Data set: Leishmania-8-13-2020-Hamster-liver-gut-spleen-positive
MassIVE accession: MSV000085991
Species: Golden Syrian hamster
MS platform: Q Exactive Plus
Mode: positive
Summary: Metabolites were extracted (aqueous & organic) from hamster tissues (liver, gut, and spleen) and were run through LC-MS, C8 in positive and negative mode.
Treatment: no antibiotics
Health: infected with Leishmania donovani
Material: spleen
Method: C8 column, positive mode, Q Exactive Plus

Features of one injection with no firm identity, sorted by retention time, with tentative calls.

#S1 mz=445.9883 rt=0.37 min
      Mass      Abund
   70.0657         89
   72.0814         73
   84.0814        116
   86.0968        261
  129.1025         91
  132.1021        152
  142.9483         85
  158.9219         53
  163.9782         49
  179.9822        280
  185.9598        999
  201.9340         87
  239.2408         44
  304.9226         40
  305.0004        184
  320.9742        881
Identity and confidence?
Best ion formula, uncertain: C15H14BrN5NaO3S+.
Assigned peaks: m/z 70.0657 C4H8N+; m/z 72.0814 C4H10N+; m/z 84.0814 C5H10N+; m/z 163.9782 C5H3NNaO2S+; m/z 185.9598 C3H9BrNOS+; m/z 305.0004 C10H11BrN4NaO+; m/z 320.9742 C13H7BrN4Na+

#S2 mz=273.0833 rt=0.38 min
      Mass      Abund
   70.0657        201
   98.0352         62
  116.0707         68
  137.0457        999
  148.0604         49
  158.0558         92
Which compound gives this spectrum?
The ion at 137.0457 would be the monomer if this is a proton-bound dimer. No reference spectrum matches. Formula candidates: C9H13N4O6+ 0.14. By mass alone: 116.0707 C5H10NO2+, 70.0657 C4H8N+.

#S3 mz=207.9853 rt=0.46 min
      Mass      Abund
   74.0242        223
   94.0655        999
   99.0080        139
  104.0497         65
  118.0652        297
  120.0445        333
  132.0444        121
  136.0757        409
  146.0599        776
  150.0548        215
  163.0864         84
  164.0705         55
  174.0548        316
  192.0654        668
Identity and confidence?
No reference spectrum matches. No formula scored well. By mass alone: 99.0080 C4H3O3+.

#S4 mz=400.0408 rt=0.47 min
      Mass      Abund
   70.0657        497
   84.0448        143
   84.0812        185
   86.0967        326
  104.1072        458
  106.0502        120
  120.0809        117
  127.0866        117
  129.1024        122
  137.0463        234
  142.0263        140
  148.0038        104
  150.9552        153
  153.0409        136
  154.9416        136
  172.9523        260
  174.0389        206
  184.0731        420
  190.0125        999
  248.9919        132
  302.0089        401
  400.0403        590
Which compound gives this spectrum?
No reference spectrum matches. No formula scored well. By mass alone: 120.0809 C8H10N+, 106.0502 C3H8NO3+, 104.1072 C5H14NO+, 86.0967 C5H12N+, 84.0812 C5H10N+, 84.0448 C4H6NO+, 70.0657 C4H8N+.

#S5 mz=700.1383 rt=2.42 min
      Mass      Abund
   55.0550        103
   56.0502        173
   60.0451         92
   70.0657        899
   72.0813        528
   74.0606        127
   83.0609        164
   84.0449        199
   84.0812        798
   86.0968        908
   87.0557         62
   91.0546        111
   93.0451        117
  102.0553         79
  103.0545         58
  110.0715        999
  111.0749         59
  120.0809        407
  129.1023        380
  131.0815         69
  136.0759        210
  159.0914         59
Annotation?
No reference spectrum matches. No formula scored well. By mass alone: 159.0914 C10H11N2+, 131.0815 C5H11N2O2+, 120.0809 C8H10N+, 110.0715 C5H8N3+, 103.0545 C8H7+, 102.0553 C4H8NO2+, 93.0451 C5H5N2+, 91.0546 C7H7+, 87.0557 C3H7N2O+, 86.0968 C5H12N+, 84.0812 C5H10N+, 84.0449 C4H6NO+, 83.0609 C4H7N2+, 74.0606 C3H8NO+, 72.0813 C4H10N+, 70.0657 C4H8N+, 60.0451 C2H6NO+, 56.0502 C3H6N+, 55.0550 C4H7+.

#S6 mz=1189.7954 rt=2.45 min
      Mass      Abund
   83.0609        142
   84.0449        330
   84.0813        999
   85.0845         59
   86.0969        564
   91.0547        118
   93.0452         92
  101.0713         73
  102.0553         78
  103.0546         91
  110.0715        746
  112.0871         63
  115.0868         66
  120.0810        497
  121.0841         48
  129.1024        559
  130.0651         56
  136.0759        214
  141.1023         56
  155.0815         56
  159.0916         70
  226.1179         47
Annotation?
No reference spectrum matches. No formula scored well. By mass alone: 159.0916 C10H11N2+, 130.0651 C9H8N+, 120.0810 C8H10N+, 115.0868 C5H11N2O+, 112.0871 C5H10N3+, 110.0715 C5H8N3+, 103.0546 C8H7+, 102.0553 C4H8NO2+, 101.0713 C4H9N2O+, 93.0452 C5H5N2+, 91.0547 C7H7+, 86.0969 C5H12N+, 84.0813 C5H10N+, 84.0449 C4H6NO+, 83.0609 C4H7N2+.

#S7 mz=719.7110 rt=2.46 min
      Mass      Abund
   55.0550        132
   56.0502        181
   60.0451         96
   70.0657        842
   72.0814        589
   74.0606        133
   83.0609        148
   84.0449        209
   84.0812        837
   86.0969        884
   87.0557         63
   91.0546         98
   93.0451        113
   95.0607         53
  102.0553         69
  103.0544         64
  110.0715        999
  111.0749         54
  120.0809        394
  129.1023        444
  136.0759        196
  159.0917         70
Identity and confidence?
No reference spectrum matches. Formula candidates: C45H91N4O2+ 0.09. By mass alone: 159.0917 C10H11N2+, 120.0809 C8H10N+, 110.0715 C5H8N3+, 103.0544 C8H7+, 102.0553 C4H8NO2+, 95.0607 C5H7N2+, 93.0451 C5H5N2+, 91.0546 C7H7+, 87.0557 C3H7N2O+, 86.0969 C5H12N+, 84.0812 C5H10N+, 84.0449 C4H6NO+, 83.0609 C4H7N2+, 74.0606 C3H8NO+, 72.0814 C4H10N+, 70.0657 C4H8N+, 60.0451 C2H6NO+, 56.0502 C3H6N+, 55.0550 C4H7+.

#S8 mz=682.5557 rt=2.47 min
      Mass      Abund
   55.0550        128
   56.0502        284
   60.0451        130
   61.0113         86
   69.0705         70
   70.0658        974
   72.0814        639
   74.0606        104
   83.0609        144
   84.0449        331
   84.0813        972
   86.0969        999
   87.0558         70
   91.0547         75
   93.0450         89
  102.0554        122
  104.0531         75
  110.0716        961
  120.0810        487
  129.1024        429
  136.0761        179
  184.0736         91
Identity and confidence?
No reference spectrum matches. No formula scored well. By mass alone: 136.0761 C8H10NO+, 120.0810 C8H10N+, 110.0716 C5H8N3+, 102.0554 C4H8NO2+, 93.0450 C5H5N2+, 91.0547 C7H7+, 87.0558 C3H7N2O+, 86.0969 C5H12N+, 84.0813 C5H10N+, 84.0449 C4H6NO+, 83.0609 C4H7N2+, 74.0606 C3H8NO+, 72.0814 C4H10N+, 70.0658 C4H8N+, 69.0705 C5H9+, 60.0451 C2H6NO+, 56.0502 C3H6N+, 55.0550 C4H7+.

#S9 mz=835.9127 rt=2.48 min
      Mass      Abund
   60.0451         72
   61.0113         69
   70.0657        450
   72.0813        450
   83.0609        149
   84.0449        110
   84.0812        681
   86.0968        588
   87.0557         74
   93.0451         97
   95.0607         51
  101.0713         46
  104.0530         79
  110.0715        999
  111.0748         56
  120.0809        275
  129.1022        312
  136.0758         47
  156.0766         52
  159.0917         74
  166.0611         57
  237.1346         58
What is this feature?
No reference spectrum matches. No formula scored well. By mass alone: 159.0917 C10H11N2+, 156.0766 C6H10N3O2+, 120.0809 C8H10N+, 110.0715 C5H8N3+, 95.0607 C5H7N2+, 93.0451 C5H5N2+, 87.0557 C3H7N2O+, 86.0968 C5H12N+, 84.0812 C5H10N+, 84.0449 C4H6NO+, 83.0609 C4H7N2+, 72.0813 C4H10N+, 70.0657 C4H8N+, 60.0451 C2H6NO+.

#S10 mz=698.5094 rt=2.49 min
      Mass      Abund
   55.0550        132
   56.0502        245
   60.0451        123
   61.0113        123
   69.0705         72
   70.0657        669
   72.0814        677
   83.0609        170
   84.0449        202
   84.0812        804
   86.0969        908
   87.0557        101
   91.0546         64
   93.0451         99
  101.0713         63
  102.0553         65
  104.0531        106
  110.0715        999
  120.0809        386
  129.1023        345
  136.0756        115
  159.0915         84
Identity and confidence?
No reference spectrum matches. Formula candidates: C41H68N3O6+ 0.12. By mass alone: 159.0915 C10H11N2+, 120.0809 C8H10N+, 110.0715 C5H8N3+, 102.0553 C4H8NO2+, 101.0713 C4H9N2O+, 93.0451 C5H5N2+, 91.0546 C7H7+, 87.0557 C3H7N2O+, 86.0969 C5H12N+, 84.0812 C5H10N+, 84.0449 C4H6NO+, 83.0609 C4H7N2+, 72.0814 C4H10N+, 70.0657 C4H8N+, 69.0705 C5H9+, 60.0451 C2H6NO+, 56.0502 C3H6N+, 55.0550 C4H7+.

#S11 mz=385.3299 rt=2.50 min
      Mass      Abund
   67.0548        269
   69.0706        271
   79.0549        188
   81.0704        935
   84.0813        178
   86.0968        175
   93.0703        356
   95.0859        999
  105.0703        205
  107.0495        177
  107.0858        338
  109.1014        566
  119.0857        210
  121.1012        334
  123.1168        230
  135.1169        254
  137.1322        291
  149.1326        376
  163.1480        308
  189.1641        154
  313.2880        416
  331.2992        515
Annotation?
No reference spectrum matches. No formula scored well. Losses from the precursor: 3 H2O to 331.2992. By mass alone: 163.1480 C12H19+, 149.1326 C11H17+, 137.1322 C10H17+, 135.1169 C10H15+, 123.1168 C9H15+, 121.1012 C9H13+, 119.0857 C9H11+, 109.1014 C8H13+, 107.0858 C8H11+, 107.0495 C7H7O+, 105.0703 C8H9+, 95.0859 C7H11+, 93.0703 C7H9+, 86.0968 C5H12N+, 84.0813 C5H10N+, 81.0704 C6H9+, 79.0549 C6H7+, 69.0706 C5H9+, 67.0548 C5H7+.

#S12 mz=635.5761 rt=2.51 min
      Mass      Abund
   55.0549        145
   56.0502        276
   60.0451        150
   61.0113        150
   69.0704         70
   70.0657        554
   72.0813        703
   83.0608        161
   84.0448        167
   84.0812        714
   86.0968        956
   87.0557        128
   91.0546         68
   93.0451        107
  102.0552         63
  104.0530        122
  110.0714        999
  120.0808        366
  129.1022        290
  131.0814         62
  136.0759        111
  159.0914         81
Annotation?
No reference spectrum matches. No formula scored well. By mass alone: 159.0914 C10H11N2+, 131.0814 C5H11N2O2+, 120.0808 C8H10N+, 110.0714 C5H8N3+, 102.0552 C4H8NO2+, 93.0451 C5H5N2+, 91.0546 C7H7+, 87.0557 C3H7N2O+, 86.0968 C5H12N+, 84.0812 C5H10N+, 84.0448 C4H6NO+, 83.0608 C4H7N2+, 72.0813 C4H10N+, 70.0657 C4H8N+, 69.0704 C5H9+, 60.0451 C2H6NO+, 56.0502 C3H6N+, 55.0549 C4H7+.

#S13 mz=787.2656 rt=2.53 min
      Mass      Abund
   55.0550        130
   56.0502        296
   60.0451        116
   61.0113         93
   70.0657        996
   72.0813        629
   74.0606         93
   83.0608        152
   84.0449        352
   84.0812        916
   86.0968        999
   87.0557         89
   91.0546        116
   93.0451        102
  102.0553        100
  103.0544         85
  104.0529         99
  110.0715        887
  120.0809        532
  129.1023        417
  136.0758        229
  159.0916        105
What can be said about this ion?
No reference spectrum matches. No formula scored well. By mass alone: 159.0916 C10H11N2+, 120.0809 C8H10N+, 110.0715 C5H8N3+, 103.0544 C8H7+, 102.0553 C4H8NO2+, 93.0451 C5H5N2+, 91.0546 C7H7+, 87.0557 C3H7N2O+, 86.0968 C5H12N+, 84.0812 C5H10N+, 84.0449 C4H6NO+, 83.0608 C4H7N2+, 74.0606 C3H8NO+, 72.0813 C4H10N+, 70.0657 C4H8N+, 60.0451 C2H6NO+, 56.0502 C3H6N+, 55.0550 C4H7+.

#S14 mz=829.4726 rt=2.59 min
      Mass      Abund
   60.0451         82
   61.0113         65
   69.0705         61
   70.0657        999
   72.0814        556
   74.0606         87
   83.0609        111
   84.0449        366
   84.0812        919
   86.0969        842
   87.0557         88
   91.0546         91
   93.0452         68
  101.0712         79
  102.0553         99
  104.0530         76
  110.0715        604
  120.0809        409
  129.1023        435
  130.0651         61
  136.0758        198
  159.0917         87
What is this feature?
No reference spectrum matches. No formula scored well. By mass alone: 159.0917 C10H11N2+, 130.0651 C9H8N+, 120.0809 C8H10N+, 110.0715 C5H8N3+, 102.0553 C4H8NO2+, 101.0712 C4H9N2O+, 93.0452 C5H5N2+, 91.0546 C7H7+, 87.0557 C3H7N2O+, 86.0969 C5H12N+, 84.0812 C5H10N+, 84.0449 C4H6NO+, 83.0609 C4H7N2+, 74.0606 C3H8NO+, 72.0814 C4H10N+, 70.0657 C4H8N+, 69.0705 C5H9+, 60.0451 C2H6NO+.

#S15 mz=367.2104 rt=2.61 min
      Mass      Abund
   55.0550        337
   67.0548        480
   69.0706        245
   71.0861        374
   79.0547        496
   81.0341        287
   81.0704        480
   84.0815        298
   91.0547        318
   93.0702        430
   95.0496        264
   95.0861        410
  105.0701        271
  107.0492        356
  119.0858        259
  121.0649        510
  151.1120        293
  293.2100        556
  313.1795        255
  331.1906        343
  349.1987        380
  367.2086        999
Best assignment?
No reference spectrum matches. No formula scored well. Losses from the precursor: 2 H2O to 331.1906, 3 H2O to 313.1795. By mass alone: 119.0858 C9H11+, 105.0701 C8H9+, 95.0861 C7H11+, 95.0496 C6H7O+, 93.0702 C7H9+, 91.0547 C7H7+, 84.0815 C5H10N+, 81.0704 C6H9+, 81.0341 C5H5O+, 79.0547 C6H7+, 71.0861 C5H11+, 69.0706 C5H9+, 67.0548 C5H7+, 55.0550 C4H7+.

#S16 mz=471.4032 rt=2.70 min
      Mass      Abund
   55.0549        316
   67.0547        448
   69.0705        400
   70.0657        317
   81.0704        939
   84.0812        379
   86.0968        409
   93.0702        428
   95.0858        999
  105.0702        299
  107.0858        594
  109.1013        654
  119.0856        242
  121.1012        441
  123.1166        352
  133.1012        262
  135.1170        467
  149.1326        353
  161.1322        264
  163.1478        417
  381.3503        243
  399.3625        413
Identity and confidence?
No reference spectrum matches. No formula scored well. By mass alone: 163.1478 C12H19+, 161.1322 C12H17+, 149.1326 C11H17+, 135.1170 C10H15+, 133.1012 C10H13+, 123.1166 C9H15+, 121.1012 C9H13+, 119.0856 C9H11+, 109.1013 C8H13+, 107.0858 C8H11+, 105.0702 C8H9+, 95.0858 C7H11+, 93.0702 C7H9+, 86.0968 C5H12N+, 84.0812 C5H10N+, 81.0704 C6H9+, 70.0657 C4H8N+, 69.0705 C5H9+, 67.0547 C5H7+, 55.0549 C4H7+.

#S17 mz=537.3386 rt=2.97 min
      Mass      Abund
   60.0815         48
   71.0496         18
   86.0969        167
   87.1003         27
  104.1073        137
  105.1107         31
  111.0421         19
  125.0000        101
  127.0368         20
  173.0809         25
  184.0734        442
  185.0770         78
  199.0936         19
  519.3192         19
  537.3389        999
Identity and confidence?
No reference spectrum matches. No formula scored well. By mass alone: 104.1073 C5H14NO+, 86.0969 C5H12N+, 60.0815 C3H10N+.

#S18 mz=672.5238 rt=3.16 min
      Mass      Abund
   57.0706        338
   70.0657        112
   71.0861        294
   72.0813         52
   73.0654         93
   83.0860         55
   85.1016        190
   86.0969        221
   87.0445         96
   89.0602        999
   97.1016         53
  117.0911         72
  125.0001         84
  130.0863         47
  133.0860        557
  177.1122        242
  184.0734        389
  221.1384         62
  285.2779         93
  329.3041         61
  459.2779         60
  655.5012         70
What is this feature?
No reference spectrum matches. No formula scored well. By mass alone: 97.1016 C7H13+, 89.0602 C4H9O2+, 87.0445 C4H7O2+, 86.0969 C5H12N+, 85.1016 C6H13+, 83.0860 C6H11+, 73.0654 C4H9O+, 72.0813 C4H10N+, 71.0861 C5H11+, 70.0657 C4H8N+, 57.0706 C4H9+.

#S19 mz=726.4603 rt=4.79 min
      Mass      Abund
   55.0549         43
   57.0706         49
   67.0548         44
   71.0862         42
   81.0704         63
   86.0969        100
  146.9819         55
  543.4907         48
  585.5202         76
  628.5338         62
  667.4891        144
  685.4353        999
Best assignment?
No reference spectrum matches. No formula scored well. By mass alone: 86.0969 C5H12N+, 81.0704 C6H9+.

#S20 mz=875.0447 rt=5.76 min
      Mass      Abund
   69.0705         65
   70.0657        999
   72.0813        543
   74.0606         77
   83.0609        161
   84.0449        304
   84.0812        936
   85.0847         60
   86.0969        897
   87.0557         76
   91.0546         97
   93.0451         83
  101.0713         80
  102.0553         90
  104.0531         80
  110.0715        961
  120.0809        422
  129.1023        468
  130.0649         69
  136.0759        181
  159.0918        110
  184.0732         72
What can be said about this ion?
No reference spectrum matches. No formula scored well. By mass alone: 159.0918 C10H11N2+, 130.0649 C9H8N+, 120.0809 C8H10N+, 110.0715 C5H8N3+, 102.0553 C4H8NO2+, 101.0713 C4H9N2O+, 93.0451 C5H5N2+, 91.0546 C7H7+, 87.0557 C3H7N2O+, 86.0969 C5H12N+, 84.0812 C5H10N+, 84.0449 C4H6NO+, 83.0609 C4H7N2+, 74.0606 C3H8NO+, 72.0813 C4H10N+, 70.0657 C4H8N+, 69.0705 C5H9+.

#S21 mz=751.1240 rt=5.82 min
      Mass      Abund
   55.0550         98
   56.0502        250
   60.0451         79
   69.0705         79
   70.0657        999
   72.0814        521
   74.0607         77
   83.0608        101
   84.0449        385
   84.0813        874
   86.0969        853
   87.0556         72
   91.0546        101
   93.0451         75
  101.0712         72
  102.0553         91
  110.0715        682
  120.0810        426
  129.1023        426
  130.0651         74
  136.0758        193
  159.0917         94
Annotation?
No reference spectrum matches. Formula candidates: C22H31N4O25+ 0.34. By mass alone: 159.0917 C10H11N2+, 130.0651 C9H8N+, 120.0810 C8H10N+, 110.0715 C5H8N3+, 102.0553 C4H8NO2+, 101.0712 C4H9N2O+, 93.0451 C5H5N2+, 91.0546 C7H7+, 87.0556 C3H7N2O+, 86.0969 C5H12N+, 84.0813 C5H10N+, 84.0449 C4H6NO+, 83.0608 C4H7N2+, 74.0607 C3H8NO+, 72.0814 C4H10N+, 70.0657 C4H8N+, 69.0705 C5H9+, 60.0451 C2H6NO+, 56.0502 C3H6N+, 55.0550 C4H7+.

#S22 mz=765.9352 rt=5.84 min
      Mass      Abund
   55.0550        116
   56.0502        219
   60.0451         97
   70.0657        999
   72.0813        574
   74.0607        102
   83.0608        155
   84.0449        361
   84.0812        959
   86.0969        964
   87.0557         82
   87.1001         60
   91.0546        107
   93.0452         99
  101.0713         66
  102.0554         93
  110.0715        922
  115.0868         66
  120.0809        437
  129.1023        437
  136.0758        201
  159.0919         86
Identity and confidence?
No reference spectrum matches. No formula scored well. By mass alone: 159.0919 C10H11N2+, 120.0809 C8H10N+, 115.0868 C5H11N2O+, 110.0715 C5H8N3+, 102.0554 C4H8NO2+, 101.0713 C4H9N2O+, 93.0452 C5H5N2+, 91.0546 C7H7+, 87.0557 C3H7N2O+, 86.0969 C5H12N+, 84.0812 C5H10N+, 84.0449 C4H6NO+, 83.0608 C4H7N2+, 74.0607 C3H8NO+, 72.0813 C4H10N+, 70.0657 C4H8N+, 60.0451 C2H6NO+, 56.0502 C3H6N+, 55.0550 C4H7+.
